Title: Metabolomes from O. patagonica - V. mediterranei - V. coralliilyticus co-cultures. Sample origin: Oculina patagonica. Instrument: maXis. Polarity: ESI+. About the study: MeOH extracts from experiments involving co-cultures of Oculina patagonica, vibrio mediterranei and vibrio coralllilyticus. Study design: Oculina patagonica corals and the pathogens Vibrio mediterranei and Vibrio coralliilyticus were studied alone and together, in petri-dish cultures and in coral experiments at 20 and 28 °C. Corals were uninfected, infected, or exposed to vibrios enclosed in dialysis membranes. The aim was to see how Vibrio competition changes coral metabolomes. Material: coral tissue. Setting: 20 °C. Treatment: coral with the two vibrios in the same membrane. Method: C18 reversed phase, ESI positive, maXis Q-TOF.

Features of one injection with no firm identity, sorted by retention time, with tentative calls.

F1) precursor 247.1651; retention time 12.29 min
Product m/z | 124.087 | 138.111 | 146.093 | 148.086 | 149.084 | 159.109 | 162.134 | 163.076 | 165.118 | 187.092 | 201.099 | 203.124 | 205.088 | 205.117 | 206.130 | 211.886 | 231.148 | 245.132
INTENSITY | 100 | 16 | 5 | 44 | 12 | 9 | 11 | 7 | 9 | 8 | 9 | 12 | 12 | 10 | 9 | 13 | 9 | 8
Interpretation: Ion formula probably C11H23N2O4+. Some main peaks are unassigned, so the spectrum may be mixed.

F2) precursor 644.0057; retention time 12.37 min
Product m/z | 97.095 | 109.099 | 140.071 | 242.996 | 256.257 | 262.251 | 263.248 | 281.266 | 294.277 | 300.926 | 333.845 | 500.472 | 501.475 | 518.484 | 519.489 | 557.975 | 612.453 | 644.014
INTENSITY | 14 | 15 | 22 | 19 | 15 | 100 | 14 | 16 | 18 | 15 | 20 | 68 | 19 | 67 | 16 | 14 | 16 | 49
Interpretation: Not annotated.

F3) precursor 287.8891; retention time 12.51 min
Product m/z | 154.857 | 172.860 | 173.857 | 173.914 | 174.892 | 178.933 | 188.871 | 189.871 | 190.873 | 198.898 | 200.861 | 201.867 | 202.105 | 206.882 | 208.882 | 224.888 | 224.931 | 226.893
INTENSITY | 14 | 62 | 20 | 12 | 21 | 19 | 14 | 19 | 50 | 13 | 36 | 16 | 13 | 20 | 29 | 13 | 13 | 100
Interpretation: Ion formula probably C4H5Cl2KNO5S+. This scan alone may not settle the call.

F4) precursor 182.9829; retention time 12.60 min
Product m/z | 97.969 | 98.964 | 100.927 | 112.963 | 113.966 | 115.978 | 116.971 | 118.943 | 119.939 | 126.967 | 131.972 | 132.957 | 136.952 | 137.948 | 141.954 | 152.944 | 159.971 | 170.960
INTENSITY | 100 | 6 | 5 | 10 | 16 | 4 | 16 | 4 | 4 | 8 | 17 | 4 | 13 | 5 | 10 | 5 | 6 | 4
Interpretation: Reads as inorganic or metal-containing ion. Confidence 0.80.

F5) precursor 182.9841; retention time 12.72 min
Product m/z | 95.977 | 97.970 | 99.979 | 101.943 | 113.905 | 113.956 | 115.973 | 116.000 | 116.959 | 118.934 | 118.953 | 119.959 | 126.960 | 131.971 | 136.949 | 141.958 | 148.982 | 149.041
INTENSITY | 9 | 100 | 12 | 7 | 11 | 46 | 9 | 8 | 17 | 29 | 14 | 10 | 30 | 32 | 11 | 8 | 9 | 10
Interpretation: Reads as inorganic or metal-containing ion. This scan alone may not settle the call. Confidence 0.78.

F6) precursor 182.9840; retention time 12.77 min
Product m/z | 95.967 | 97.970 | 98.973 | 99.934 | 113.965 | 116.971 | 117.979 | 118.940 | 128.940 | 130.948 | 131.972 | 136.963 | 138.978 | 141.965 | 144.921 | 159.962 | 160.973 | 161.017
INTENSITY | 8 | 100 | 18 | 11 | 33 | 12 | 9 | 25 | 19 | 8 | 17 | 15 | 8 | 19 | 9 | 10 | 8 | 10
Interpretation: Reads as inorganic or metal-containing ion. This scan alone may not settle the call. Confidence 0.78.

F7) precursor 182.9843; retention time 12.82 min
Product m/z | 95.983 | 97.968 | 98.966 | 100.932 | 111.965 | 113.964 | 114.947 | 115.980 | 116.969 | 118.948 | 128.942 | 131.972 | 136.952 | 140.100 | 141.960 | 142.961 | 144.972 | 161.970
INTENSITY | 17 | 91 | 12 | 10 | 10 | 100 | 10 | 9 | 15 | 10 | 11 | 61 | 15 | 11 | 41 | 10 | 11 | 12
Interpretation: Reads as inorganic or metal-containing ion. Confidence 0.80.

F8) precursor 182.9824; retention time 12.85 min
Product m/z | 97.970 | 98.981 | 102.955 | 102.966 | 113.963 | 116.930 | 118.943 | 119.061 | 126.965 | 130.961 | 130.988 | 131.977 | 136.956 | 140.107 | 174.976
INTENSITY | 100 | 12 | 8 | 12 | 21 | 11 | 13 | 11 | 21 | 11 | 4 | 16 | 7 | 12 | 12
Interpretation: Reads as inorganic or metal-containing ion. This scan alone may not settle the call. Confidence 0.71.
